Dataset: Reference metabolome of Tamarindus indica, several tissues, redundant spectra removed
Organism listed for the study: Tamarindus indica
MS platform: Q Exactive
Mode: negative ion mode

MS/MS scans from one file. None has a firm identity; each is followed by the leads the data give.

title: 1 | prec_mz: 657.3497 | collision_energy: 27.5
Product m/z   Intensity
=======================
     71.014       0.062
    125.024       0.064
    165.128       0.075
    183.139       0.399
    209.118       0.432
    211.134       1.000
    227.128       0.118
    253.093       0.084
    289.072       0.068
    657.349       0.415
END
Assigned ions: 211.134 C12H19O3-, 209.118 C12H17O3-, 183.139 C11H19O2-. Ion C33H53O13-, likely [M-H]- of C33H54O13; structure open. Confidence 0.71.

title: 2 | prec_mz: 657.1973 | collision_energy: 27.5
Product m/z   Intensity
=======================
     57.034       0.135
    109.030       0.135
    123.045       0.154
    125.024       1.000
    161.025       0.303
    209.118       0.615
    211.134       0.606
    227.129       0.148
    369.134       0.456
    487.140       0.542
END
By mass alone: 125.024 C6H5O3-, 123.045 C7H7O2-, 57.034 C3H5O-. No formula scored well. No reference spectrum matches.

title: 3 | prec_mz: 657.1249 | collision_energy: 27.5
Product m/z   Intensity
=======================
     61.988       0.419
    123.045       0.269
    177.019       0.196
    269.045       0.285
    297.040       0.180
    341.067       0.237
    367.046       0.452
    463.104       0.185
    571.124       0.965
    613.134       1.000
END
Neutral losses: C3H2O3 to 571.124. By mass alone: 123.045 C7H7O2-. No formula scored well. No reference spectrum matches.

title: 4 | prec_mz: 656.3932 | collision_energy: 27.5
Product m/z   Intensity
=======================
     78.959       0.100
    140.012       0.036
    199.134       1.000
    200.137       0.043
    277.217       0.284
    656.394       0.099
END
Fragments: 277.217 C18H29O2-, 199.134 C11H19O3-. Tentatively CCC=CCC=CCC=CCCCCCCCC(=O)NCCOP(=O)(O)OCC(COC(=O)CC)OC(=O)CCCCCCC or a related isomer (C34H60NO9P, [M-H]-). Class: Glycerophospholipids. Confidence 0.52.

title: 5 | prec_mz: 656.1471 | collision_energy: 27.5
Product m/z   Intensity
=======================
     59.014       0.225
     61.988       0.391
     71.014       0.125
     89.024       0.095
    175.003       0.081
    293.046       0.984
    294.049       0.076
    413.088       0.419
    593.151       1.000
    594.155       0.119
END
By mass alone: 89.024 C3H5O3-, 71.014 C3H3O2-, 59.014 C2H3O2-. No formula scored well. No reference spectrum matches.

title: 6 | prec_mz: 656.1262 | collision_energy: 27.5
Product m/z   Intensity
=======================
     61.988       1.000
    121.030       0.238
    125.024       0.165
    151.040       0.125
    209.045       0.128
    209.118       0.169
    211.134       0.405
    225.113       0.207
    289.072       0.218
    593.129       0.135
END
By mass alone: 125.024 C6H5O3-. No formula scored well. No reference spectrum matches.

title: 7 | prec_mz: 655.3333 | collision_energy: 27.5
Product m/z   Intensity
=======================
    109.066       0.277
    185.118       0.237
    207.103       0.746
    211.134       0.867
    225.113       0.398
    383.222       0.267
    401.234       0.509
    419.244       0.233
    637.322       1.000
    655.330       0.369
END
Assigned ions: 401.234 C24H33O5-, 211.134 C12H19O3-, 207.103 C12H15O3-. Ion formula probably C33H51O13-. Confidence 0.81.

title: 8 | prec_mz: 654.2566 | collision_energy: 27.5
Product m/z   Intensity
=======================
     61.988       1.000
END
Formula candidates: C34H40NO12- (score 0.32, explains 60%); C35H44NO7S2- (score 0.17, explains 60%). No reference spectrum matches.

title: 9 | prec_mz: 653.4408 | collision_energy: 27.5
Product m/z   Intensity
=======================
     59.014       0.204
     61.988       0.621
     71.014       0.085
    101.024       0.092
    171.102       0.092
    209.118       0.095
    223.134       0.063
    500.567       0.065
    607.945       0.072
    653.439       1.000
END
By mass alone: 101.024 C4H5O3-, 71.014 C3H3O2-, 59.014 C2H3O2-. No formula scored well. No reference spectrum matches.

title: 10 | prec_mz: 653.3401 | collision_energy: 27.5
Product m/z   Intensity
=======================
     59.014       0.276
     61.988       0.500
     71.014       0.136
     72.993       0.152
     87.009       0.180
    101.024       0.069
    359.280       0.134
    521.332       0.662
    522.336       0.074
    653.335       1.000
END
By mass alone: 87.009 C3H3O3-, 72.993 C2HO3-, 59.014 C2H3O2-. No formula scored well. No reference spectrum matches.

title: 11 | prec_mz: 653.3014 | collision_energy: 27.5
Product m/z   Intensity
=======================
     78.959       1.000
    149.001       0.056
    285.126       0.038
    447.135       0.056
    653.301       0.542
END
Main product ions: 447.135 C19H29O8P2-, 149.001 C4H6O4P-, 78.959 O3P-. Ion formula probably C33H51O9P2-. Confidence 0.64.

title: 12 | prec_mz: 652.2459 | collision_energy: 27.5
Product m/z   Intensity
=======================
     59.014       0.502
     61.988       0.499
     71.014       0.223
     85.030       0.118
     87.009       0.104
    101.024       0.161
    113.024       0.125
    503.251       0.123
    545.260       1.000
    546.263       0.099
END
By mass alone: 101.024 C4H5O3-, 71.014 C3H3O2-, 59.014 C2H3O2-. No formula scored well. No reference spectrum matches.

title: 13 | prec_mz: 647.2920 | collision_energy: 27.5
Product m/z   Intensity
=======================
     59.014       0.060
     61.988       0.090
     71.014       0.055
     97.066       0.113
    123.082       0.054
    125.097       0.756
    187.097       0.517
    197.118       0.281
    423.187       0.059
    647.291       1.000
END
By mass alone: 125.097 C8H13O-, 97.066 C6H9O-, 59.014 C2H3O2-. No formula scored well. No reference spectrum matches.

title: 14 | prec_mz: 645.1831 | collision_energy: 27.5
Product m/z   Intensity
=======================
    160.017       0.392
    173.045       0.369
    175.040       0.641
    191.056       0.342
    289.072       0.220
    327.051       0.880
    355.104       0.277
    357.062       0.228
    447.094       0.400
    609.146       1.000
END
Fragments: 447.094 C21H19O11-, 355.104 C16H19O9-, 327.051 C17H11O7-, 191.056 C7H11O6-, 175.040 C10H7O3-, 173.045 C7H9O5-. Ion formula probably C31H33O15-. Confidence 0.55.

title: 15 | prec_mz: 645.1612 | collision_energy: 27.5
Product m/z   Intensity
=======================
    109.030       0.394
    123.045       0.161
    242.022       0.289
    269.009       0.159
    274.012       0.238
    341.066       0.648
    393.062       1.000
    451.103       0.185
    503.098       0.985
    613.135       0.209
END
Neutral losses: CH4O to 613.135. Fragments: 503.098 C27H19O10-, 393.062 C21H13O8-, 341.066 C18H13O7-. Ion formula probably C34H29O13-. Confidence 0.77.
